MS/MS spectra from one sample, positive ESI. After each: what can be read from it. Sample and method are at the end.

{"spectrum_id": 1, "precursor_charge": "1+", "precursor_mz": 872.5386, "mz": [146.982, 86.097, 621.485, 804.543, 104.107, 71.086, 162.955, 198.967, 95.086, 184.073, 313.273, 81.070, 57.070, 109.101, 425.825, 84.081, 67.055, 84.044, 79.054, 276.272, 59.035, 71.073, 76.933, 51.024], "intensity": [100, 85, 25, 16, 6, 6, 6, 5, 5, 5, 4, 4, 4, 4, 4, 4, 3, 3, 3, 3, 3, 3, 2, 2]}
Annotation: By mass alone: 104.107 C5H14NO+, 86.097 C5H12N+, 71.086 C5H11+. Formula: undetermined. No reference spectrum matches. Eluted at 393 s.

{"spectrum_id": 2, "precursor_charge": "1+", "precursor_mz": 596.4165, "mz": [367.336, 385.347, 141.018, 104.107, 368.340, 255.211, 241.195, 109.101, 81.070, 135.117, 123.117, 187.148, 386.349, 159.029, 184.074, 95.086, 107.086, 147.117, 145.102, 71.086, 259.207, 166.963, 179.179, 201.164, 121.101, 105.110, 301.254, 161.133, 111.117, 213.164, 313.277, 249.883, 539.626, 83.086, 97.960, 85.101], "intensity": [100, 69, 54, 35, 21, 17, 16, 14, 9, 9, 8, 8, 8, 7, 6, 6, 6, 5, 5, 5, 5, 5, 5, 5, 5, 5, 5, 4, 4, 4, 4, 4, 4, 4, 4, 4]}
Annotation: Best ion formula, uncertain: C33H58NO8+. Eluted at 393 s.
Assigned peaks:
71.086 C5H11+
81.070 C6H9+
95.086 C7H11+
107.086 C8H11+
109.101 C8H13+
111.117 C8H15+
121.101 C9H13+
123.117 C9H15+
135.117 C10H15+
141.018 C6H5O4+
145.102 C11H13+
147.117 C11H15+
159.029 C6H7O5+
161.133 C12H17+
179.179 C13H23+
187.148 C14H19+
201.164 C15H21+
213.164 C16H21+
241.195 C18H25+
255.211 C19H27+
259.207 C18H27O+
301.254 C21H33O+
367.336 C27H43+
385.347 C27H45O+

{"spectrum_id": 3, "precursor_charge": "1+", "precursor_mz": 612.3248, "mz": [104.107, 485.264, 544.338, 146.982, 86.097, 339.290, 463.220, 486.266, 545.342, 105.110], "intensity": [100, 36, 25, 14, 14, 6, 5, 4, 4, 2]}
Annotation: By mass alone: 104.107 C5H14NO+, 86.097 C5H12N+. Formula: undetermined. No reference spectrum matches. Eluted at 385 s.

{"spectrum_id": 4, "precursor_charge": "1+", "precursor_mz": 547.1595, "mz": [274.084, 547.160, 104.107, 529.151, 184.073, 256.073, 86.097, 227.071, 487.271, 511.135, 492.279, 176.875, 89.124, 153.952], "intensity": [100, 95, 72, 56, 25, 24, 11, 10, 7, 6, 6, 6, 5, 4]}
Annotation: Possibly a dimer of the ion at 274.084. By mass alone: 104.107 C5H14NO+, 86.097 C5H12N+. Formula candidates: C16H32N2NaO17+, score 0.16. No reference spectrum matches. Eluted at 394 s.

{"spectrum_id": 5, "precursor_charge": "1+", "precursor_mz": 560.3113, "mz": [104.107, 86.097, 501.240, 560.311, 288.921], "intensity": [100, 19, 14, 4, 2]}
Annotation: Likely the lipid LPC 18:1 (C26H52NO7P, [M+K]+). Eluted at 387 s.
Assigned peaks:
86.097 C5H12N+
104.107 C5H14NO+
560.311 C26H52KNO7P+ precursor

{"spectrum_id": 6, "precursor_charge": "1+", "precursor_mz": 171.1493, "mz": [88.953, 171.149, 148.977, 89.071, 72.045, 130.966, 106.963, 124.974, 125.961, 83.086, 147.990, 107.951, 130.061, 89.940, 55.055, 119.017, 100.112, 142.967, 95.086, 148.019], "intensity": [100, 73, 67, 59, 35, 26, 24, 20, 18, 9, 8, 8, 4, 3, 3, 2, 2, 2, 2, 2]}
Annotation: Likely formula C9H18N2O ([M+H]+, ion C9H19N2O+). Much of the strong signal is not assigned to this ion. Eluted at 390 s.

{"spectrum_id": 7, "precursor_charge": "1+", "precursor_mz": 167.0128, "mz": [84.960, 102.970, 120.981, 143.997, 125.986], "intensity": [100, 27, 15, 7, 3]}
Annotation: Reads as inorganic or metal-containing ion. Eluted at 387 s.

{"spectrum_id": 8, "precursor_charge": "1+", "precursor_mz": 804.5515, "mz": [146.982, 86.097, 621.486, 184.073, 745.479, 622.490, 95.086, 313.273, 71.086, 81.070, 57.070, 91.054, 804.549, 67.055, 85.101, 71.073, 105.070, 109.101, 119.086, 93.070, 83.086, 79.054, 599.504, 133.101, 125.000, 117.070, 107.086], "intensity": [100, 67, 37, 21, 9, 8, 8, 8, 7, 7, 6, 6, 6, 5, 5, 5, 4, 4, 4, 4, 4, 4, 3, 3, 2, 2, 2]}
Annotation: Tentatively the lipid PC 36:4 (C44H80NO8P, [M+Na]+). Eluted at 392 s.
Assigned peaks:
57.070 C4H9+
67.055 C5H7+
71.086 C5H11+
81.070 C6H9+
85.101 C6H13+
86.097 C5H12N+
91.054 C7H7+
95.086 C7H11+
105.070 C8H9+
109.101 C8H13+
146.982 C2H5NaO4P+
313.273 C19H37O3+
745.479 C41H71NaO8P+ loss of C3H9N
804.549 C44H80NNaO8P+ precursor

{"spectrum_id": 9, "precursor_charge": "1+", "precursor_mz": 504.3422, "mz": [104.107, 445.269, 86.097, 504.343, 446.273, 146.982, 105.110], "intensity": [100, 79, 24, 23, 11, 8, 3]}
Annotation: Tentatively the lipid LPC O-16:0 (C24H52NO6P, [M+Na]+). Eluted at 385 s.
Assigned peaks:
86.097 C5H12N+
104.107 C5H14NO+
146.982 C2H5NaO4P+
445.269 C21H43NaO6P+ loss of C3H9N
504.343 C24H52NNaO6P+ precursor

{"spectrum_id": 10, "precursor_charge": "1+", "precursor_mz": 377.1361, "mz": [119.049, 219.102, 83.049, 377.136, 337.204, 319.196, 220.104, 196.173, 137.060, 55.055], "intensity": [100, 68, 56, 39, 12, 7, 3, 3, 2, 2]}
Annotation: Best ion formula, uncertain: C21H22NaO5+. Eluted at 385 s.
Assigned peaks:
83.049 C5H7O+
119.049 C8H7O+
219.102 C13H15O3+
377.136 C21H22NaO5+ precursor

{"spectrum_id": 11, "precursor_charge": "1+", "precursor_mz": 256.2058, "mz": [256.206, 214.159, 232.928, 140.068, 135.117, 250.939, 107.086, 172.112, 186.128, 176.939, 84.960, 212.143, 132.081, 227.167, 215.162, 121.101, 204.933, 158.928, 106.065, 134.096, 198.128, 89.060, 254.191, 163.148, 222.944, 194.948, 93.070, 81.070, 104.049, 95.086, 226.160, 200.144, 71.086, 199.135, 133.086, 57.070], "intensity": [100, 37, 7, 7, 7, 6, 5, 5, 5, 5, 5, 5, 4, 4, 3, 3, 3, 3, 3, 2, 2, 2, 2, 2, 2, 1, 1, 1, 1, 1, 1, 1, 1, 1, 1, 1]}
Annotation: Best ion formula, uncertain: C18H26N+. Eluted at 390 s.
Assigned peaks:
106.065 C7H8N+
107.086 C8H11+
121.101 C9H13+
132.081 C9H10N+
134.096 C9H12N+
135.117 C10H15+
163.148 C12H19+ loss of C6H7N
172.112 C12H14N+ loss of C6H12
186.128 C13H16N+ loss of C5H10
198.128 C14H16N+ loss of C4H10
212.143 C15H18N+ loss of C3H8
214.159 C15H20N+ loss of C3H6
256.206 C18H26N+ precursor
Chance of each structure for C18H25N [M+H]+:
3,5-diethyl-1-phenyl-2-propyl-2H-pyridine, CCCC1C(CC)=CC(CC)=CN1c1ccccc1: 47%
none of these: 53%

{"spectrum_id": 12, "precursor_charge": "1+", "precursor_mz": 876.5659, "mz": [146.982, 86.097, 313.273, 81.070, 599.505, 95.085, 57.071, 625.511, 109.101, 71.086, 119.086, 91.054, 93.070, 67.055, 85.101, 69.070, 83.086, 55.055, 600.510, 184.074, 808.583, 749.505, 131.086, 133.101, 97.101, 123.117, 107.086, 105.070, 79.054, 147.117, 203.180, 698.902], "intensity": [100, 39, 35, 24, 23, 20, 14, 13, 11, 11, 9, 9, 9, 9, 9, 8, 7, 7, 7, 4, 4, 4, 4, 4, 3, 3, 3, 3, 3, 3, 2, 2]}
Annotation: By mass alone: 119.086 C9H11+, 109.101 C8H13+, 95.085 C7H11+, 93.070 C7H9+, 91.054 C7H7+, 86.097 C5H12N+, 85.101 C6H13+, 83.086 C6H11+, 81.070 C6H9+, 71.086 C5H11+, 69.070 C5H9+, 67.055 C5H7+, 55.055 C4H7+. Formula: undetermined. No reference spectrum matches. Eluted at 388 s.

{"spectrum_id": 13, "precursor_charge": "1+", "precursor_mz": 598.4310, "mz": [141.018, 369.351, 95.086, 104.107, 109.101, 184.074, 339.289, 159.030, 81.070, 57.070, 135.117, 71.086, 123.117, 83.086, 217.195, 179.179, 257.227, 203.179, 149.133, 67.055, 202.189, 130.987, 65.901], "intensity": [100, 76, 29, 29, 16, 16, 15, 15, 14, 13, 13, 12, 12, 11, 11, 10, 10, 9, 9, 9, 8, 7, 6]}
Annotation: Best ion formula, uncertain: C33H60NO8+. Eluted at 389 s.
Assigned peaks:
57.070 C4H9+
67.055 C5H7+
71.086 C5H11+
81.070 C6H9+
83.086 C6H11+
95.086 C7H11+
109.101 C8H13+
123.117 C9H15+
135.117 C10H15+
141.018 C6H5O4+
149.133 C11H17+
159.030 C6H7O5+
179.179 C13H23+
184.074 C9H12O4+•
203.179 C15H23+
217.195 C16H25+
257.227 C19H29+
339.289 C21H39O3+
369.351 C27H45+

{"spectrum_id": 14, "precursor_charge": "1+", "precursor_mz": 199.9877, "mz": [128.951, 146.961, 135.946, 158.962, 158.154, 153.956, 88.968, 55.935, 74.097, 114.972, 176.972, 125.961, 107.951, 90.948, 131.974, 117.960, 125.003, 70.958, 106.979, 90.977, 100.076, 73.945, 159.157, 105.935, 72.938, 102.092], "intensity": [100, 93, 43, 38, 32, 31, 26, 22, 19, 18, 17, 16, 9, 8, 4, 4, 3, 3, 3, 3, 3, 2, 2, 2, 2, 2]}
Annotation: Reads as inorganic or metal-containing ion. Eluted at 389 s.

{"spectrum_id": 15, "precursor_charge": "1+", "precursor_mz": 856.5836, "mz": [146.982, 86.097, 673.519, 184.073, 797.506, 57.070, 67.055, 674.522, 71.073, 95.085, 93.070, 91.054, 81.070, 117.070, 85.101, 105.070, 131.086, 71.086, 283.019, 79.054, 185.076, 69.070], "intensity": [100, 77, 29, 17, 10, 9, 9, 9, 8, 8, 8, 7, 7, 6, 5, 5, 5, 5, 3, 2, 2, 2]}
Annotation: Likely formula C48H84NO8P ([M+Na]+, ion C48H84NNaO8P+). Eluted at 389 s.
Assigned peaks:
57.070 C4H9+
67.055 C5H7+
71.086 C5H11+
81.070 C6H9+
85.101 C6H13+
86.097 C5H12N+
91.054 C7H7+
93.070 C7H9+
95.085 C7H11+
105.070 C8H9+
117.070 C9H9+
131.086 C10H11+
146.982 C2H5NaO4P+

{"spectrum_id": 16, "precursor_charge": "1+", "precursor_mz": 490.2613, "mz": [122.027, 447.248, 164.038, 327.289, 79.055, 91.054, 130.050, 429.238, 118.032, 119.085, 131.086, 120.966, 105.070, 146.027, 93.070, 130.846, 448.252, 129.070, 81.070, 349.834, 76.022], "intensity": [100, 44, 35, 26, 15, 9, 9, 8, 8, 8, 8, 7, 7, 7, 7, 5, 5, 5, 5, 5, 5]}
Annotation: By mass alone: 131.086 C10H11+, 130.050 C5H8NO3+, 119.085 C9H11+, 105.070 C8H9+, 93.070 C7H9+, 91.054 C7H7+, 79.055 C6H7+. Formula: undetermined. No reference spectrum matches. Eluted at 392 s.
